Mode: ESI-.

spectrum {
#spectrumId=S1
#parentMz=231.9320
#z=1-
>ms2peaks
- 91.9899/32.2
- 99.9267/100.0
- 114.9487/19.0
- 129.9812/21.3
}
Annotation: Likely inorganic or metal-containing ion. Retention time: 891 s. Collision energy 53.

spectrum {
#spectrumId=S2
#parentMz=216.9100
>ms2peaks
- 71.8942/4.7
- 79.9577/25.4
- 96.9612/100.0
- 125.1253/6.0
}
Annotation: Likely inorganic or metal-containing ion. Retention time: 901 s. Collision energy 53.

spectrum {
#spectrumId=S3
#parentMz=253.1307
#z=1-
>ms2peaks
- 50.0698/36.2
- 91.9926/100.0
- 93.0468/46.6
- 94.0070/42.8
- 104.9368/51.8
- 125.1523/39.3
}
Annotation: Ion formula probably C11H17N4O3-. This scan alone may not settle the call. Some main peaks are unassigned, so the spectrum may be mixed. Retention time: 895 s. Collision energy 53.

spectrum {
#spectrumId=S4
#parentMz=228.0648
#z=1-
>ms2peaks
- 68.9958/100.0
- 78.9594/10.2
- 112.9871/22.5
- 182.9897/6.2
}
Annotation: Ion formula C6H15NO6P-; adduct and structure open. This scan alone may not settle the call. Some main peaks are unassigned, so the spectrum may be mixed. Retention time: 869 s. Collision energy 53.

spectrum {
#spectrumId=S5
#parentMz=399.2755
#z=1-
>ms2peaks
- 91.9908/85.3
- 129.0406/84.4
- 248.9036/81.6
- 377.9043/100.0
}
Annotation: Ion formula probably C22H39O6-. This scan alone may not settle the call. Some main peaks are unassigned, so the spectrum may be mixed. Retention time: 866 s. Collision energy 53.

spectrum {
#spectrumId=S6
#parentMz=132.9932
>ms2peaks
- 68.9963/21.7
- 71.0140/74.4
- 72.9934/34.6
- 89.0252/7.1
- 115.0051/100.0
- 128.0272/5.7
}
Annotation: Fragments with one fitting formula: 71.0140 C3H3O2-. The spectrum may be mixed. Retention time: 892 s. Collision energy 53.

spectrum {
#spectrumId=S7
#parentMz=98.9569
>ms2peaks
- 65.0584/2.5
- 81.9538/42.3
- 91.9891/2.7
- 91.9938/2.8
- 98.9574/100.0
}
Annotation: Likely inorganic or metal-containing ion. This scan alone may not settle the call. Retention time: 901 s. Collision energy 53.

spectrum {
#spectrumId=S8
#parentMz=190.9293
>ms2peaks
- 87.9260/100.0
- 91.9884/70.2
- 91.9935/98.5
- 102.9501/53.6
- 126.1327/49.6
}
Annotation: Likely inorganic or metal-containing ion. This scan alone may not settle the call. Retention time: 891 s. Collision energy 53.

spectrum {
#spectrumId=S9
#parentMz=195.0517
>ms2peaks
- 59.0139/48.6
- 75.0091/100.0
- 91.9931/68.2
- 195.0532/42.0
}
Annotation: Ion formula probably C6H11O7-. This scan alone may not settle the call. Retention time: 894 s. Collision energy 53.
Peak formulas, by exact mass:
  59.0139 C2H3O2-
  75.0091 C2H3O3-
  195.0532 precursor

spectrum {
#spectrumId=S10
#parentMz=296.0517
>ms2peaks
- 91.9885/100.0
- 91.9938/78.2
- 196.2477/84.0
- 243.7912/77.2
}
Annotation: Ion formula probably C7H16NNaO8P-. Another ion of the same compound would help confirm this. Some main peaks are unassigned, so the spectrum may be mixed. Retention time: 882 s. Collision energy 53.

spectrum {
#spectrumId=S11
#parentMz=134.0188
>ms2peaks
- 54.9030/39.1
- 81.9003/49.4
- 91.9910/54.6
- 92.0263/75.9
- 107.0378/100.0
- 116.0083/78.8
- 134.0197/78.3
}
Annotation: Ion formula probably C5HN4O-. What was isolated is the M+1 isotope of that ion. The spectrum may be mixed. Retention time: 879 s. Collision energy 53.

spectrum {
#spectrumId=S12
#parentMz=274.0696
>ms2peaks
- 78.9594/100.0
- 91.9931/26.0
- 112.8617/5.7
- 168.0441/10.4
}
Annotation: Ion formula probably C7H17NO8P-. This scan alone may not settle the call. Retention time: 872 s. Collision energy 53.
Peak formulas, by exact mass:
  78.9594 O3P-
  168.0441 C4H11NO4P-

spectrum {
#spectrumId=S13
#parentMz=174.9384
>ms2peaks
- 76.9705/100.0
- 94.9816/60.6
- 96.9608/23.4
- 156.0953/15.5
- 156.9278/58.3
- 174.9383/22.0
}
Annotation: Likely inorganic or metal-containing ion. Retention time: 904 s. Collision energy 53.

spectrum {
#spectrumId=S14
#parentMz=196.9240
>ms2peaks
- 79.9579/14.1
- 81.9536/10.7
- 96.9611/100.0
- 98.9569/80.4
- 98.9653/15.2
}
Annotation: Likely inorganic or metal-containing ion. Retention time: 904 s. Collision energy 53.

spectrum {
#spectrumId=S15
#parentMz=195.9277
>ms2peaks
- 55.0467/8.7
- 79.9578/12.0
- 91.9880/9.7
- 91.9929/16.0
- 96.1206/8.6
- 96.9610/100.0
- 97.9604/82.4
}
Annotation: Likely inorganic or metal-containing ion. Retention time: 904 s. Collision energy 53.

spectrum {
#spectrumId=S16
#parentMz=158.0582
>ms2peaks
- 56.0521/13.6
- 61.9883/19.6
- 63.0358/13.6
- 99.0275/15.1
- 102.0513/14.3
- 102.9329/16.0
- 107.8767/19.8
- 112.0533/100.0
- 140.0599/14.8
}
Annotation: Ion formula probably C3H13NO4P-. This scan alone may not settle the call. Retention time: 901 s. Collision energy 53.

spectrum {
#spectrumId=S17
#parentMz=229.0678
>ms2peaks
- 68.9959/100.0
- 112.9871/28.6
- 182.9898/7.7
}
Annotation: Ion formula C6H15NO6P-; adduct and structure open. What was isolated is the M+1 isotope of that ion. The spectrum may be mixed. Retention time: 894 s. Collision energy 53.

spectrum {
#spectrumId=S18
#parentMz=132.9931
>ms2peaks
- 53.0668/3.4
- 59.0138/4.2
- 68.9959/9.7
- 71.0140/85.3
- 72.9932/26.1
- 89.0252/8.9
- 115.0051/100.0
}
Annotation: Fragments with one fitting formula: 71.0140 C3H3O2-. The spectrum may be mixed. Retention time: 866 s. Collision energy 53.

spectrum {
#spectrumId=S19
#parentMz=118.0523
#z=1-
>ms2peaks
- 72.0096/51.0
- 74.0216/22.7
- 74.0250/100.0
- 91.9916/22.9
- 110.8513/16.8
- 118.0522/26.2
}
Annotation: Mass differences fit C2H6O to 72.0096. Fragments with one fitting formula: 74.0250 C2H4NO2-, 72.0096 C2H2NO2-. Commonly read as 74.0250 (glycinate), though other structures fit. Retention time: 885 s. Collision energy 53.

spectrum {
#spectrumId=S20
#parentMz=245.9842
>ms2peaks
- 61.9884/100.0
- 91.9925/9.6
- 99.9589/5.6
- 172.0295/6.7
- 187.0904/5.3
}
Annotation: Ranked ion formulas (unconfirmed): C4H9NO7PS-, score 0.33. Retention time: 882 s. Collision energy 53.

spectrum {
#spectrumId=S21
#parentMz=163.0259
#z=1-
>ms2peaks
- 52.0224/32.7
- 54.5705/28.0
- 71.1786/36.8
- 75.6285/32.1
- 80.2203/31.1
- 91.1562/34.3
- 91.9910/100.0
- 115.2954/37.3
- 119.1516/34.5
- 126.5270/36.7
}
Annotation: Ion formula probably C6H3N4O2-. Some main peaks are unassigned, so the spectrum may be mixed. Retention time: 882 s. Collision energy 53.

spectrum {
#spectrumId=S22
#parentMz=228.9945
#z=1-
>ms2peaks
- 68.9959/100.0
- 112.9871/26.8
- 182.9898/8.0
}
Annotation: Ion formula probably C4H3F6O4-. Retention time: 897 s. Collision energy 53.
Peak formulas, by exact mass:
  68.9959 CF3-
  182.9898 C3HF6O2- loss of CH2O2

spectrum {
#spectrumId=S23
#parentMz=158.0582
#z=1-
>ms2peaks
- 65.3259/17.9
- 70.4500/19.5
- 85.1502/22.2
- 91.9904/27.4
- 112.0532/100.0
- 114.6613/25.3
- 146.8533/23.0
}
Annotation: Ion formula probably C3H13NO4P-. This scan alone may not settle the call. Retention time: 875 s. Collision energy 53.

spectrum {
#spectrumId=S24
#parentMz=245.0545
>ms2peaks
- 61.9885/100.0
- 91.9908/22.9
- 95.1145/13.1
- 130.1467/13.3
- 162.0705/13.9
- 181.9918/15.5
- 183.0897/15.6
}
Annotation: Ranked ion formulas (unconfirmed): C5H14N2O7P-, score 0.33. Retention time: 895 s. Collision energy 53.

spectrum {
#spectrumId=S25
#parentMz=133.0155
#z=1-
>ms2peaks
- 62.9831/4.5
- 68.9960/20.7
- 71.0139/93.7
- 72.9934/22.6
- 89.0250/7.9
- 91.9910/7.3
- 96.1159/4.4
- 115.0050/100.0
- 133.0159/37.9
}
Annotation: Ion formula probably C5HN4O-. This scan alone may not settle the call. Retention time: 901 s. Collision energy 53.

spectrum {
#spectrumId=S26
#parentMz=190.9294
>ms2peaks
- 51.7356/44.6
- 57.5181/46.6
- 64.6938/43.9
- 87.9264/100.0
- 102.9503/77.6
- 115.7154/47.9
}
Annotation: Likely inorganic or metal-containing ion. This scan alone may not settle the call. Retention time: 866 s. Collision energy 53.

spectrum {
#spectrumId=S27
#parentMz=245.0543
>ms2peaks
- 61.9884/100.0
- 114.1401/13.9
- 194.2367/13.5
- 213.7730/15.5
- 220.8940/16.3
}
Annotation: Ranked ion formulas (unconfirmed): C5H14N2O7P-, score 0.13. Retention time: 869 s. Collision energy 53.

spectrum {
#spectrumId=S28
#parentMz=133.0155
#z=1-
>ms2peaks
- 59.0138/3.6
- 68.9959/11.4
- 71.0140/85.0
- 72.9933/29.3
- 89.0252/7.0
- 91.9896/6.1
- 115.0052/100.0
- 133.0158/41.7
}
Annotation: Ion formula probably C5HN4O-. This scan alone may not settle the call. Retention time: 878 s. Collision energy 53.

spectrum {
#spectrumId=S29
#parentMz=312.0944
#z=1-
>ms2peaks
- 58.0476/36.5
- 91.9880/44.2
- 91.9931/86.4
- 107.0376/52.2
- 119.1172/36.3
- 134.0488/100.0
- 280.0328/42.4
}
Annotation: Tentatively Adenosine, Nc1ncnc2c1ncn2C1OC(CO)C(O)C1O (C10H13N5O4, [M+HCOO]-). Some main peaks are unassigned, so the spectrum may be mixed. Retention time: 898 s. Collision energy 53.

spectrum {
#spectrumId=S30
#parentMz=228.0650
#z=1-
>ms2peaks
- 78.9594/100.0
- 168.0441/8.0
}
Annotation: Likely Phosphocholine, C[N+](C)(C)CCOP(=O)([O-])O (C5H14NO4P, [M+HCOO]-). Retention time: 891 s. Collision energy 53.
Peak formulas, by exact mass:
  78.9594 O3P- metaphosphate
  168.0441 C4H11NO4P- (piece *[N+](C)(C)CCOP(=O)([O-])O)
Possible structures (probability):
  Phosphocholine, C[N+](C)(C)CCOP(=O)([O-])O as [M+HCOO]- (86%)
  Demanyl phosphate, CN(C)CCOP(=O)(O)O as [M+CH3COO]- (3%)
  something else (11%)

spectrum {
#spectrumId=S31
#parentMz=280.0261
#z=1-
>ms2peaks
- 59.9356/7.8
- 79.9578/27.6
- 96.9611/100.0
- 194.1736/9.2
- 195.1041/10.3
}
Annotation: Likely inorganic or metal-containing ion. Retention time: 901 s. Collision energy 53.

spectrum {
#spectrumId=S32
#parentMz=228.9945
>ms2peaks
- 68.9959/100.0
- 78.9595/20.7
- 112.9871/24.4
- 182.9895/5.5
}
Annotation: Ion formula probably C4H3F6O4-. Retention time: 875 s. Collision energy 53.
Peak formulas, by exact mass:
  68.9959 CF3-
  182.9895 C3HF6O2- loss of CH2O2

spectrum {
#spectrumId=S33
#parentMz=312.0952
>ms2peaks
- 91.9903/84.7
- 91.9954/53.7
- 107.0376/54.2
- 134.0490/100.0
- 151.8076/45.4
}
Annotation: [M+HCOO]- of C10H13N5O4; a weak lead is Adenosine, Nc1ncnc2c1ncn2C1OC(CO)C(O)C1O or something close to it. Retention time: 873 s. Collision energy 53.
Peak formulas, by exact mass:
  107.0376 C6H5NO-•
  134.0490 C7H6N2O-•
Possible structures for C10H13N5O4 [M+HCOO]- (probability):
  Adenosine, Nc1ncnc2c1ncn2C1OC(CO)C(O)C1O (41%)
  something else (59%)

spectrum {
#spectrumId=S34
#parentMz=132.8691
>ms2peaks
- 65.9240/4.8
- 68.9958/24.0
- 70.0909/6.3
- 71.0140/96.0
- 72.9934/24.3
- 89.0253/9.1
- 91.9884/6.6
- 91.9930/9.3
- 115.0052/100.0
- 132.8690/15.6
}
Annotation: Not annotated. The spectrum may be mixed. Retention time: 898 s. Collision energy 53.

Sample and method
Species: Mus musculus
MS platform: Thermo Q Exactive Orbitrap
Material: duodenum intestinal content
Treatment: vehicle (saline)
Time: 4 h after injection
This injection: chromatography: HILIC; Merck SeQuant ZIC-HILIC (150 x 2.1 mm, 5 µm); treatment group: Vehicle; sample source: Intestinal content
Data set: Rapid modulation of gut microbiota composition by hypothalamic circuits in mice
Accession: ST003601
